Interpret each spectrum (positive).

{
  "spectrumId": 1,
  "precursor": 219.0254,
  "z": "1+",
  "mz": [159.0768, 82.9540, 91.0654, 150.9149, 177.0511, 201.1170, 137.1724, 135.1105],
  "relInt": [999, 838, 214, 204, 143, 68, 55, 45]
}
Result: Likely inorganic or metal-containing ion. A better scan would help confirm this. Elutes at 1.8 min.

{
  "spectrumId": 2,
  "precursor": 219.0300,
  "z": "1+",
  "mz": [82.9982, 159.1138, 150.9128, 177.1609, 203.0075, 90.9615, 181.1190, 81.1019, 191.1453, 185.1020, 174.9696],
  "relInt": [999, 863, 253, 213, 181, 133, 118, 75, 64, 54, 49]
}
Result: Likely inorganic or metal-containing ion. A better scan would help confirm this. Elutes at 1.9 min.

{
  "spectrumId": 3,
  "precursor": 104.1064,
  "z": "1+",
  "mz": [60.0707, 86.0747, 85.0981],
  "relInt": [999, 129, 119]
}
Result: Ion formula probably C5H14NO+. Much of the strong signal is not assigned to this ion. Elutes at 1.9 min.

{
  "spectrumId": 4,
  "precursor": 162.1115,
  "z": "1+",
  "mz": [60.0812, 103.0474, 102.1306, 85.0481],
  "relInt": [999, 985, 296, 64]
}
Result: Ion formula probably C7H16NO3+. A better scan would help confirm this. Much of the strong signal is not assigned to this ion. Elutes at 1.9 min.

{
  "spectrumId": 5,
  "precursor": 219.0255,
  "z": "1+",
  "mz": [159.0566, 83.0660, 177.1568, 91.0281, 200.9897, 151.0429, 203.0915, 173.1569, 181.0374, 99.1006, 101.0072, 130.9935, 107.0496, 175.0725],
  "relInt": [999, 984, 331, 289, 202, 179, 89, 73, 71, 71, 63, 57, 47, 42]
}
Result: Likely inorganic or metal-containing ion. A better scan would help confirm this. Elutes at 1.9 min.

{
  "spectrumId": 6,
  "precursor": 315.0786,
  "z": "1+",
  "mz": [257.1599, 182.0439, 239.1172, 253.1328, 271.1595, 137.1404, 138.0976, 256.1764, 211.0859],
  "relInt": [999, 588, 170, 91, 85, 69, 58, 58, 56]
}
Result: Ion formula probably C10H16N2NaO8+. A better scan would help confirm this. Much of the strong signal is not assigned to this ion. Elutes at 1.9 min.

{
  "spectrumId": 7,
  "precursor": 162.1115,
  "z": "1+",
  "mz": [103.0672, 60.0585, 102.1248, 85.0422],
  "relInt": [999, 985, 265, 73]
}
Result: Ion formula probably C7H16NO3+. A better scan would help confirm this. Much of the strong signal is not assigned to this ion. Elutes at 1.9 min.

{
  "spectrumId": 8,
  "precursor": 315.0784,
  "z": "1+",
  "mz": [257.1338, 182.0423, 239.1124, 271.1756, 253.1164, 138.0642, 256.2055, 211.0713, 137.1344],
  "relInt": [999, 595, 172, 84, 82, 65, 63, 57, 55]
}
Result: Ion formula probably C10H16N2NaO8+. A better scan would help confirm this. Much of the strong signal is not assigned to this ion. Elutes at 1.9 min.

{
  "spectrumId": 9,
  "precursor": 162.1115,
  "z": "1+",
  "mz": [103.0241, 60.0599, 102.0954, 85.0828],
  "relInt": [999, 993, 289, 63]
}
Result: Ion formula probably C7H16NO3+. A better scan would help confirm this. Much of the strong signal is not assigned to this ion. Elutes at 1.9 min.

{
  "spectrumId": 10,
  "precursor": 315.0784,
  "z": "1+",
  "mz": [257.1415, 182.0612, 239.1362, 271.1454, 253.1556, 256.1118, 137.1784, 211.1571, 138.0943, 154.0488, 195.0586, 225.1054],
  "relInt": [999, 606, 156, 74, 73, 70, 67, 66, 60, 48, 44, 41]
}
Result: Ion formula probably C10H16N2NaO8+. A better scan would help confirm this. Much of the strong signal is not assigned to this ion. Elutes at 1.9 min.

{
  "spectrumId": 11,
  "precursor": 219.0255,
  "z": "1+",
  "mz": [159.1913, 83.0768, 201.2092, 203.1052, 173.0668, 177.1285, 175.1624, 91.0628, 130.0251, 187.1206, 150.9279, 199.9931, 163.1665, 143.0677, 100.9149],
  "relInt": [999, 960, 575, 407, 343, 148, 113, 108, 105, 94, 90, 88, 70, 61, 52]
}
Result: Likely inorganic or metal-containing ion. A better scan would help confirm this. Elutes at 1.9 min.

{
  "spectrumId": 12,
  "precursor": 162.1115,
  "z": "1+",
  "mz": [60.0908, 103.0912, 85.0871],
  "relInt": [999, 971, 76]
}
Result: The ion is C7H16NO3+. A better scan would help confirm this. Much of the strong signal is not assigned to this ion. Elutes at 1.9 min.

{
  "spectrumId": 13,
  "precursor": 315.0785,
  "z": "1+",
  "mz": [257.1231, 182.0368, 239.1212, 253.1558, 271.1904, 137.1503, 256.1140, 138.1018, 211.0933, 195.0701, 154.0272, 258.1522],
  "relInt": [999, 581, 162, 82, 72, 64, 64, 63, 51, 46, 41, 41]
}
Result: Ion formula probably C10H16N2NaO8+. A better scan would help confirm this. Much of the strong signal is not assigned to this ion. Elutes at 1.9 min.

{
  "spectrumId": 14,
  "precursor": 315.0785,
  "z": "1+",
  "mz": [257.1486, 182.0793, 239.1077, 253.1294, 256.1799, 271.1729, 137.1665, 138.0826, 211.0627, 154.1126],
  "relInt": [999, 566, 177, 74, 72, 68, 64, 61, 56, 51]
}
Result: Ion formula probably C10H16N2NaO8+. A better scan would help confirm this. Much of the strong signal is not assigned to this ion. Elutes at 1.9 min.

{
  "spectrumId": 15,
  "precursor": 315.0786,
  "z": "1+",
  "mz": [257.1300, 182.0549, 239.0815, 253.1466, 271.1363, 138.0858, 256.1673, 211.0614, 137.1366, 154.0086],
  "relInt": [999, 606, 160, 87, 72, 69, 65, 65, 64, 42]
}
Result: The ion is C10H16N2NaO8+. A better scan would help confirm this. Much of the strong signal is not assigned to this ion. Elutes at 1.9 min.

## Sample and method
Source: Homo sapiens
Instrument: LTQ Orbitrap Velos (Thermo Scientific)
Preparation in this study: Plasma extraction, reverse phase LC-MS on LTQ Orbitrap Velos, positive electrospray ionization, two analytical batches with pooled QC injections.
Material: maternal plasma
Data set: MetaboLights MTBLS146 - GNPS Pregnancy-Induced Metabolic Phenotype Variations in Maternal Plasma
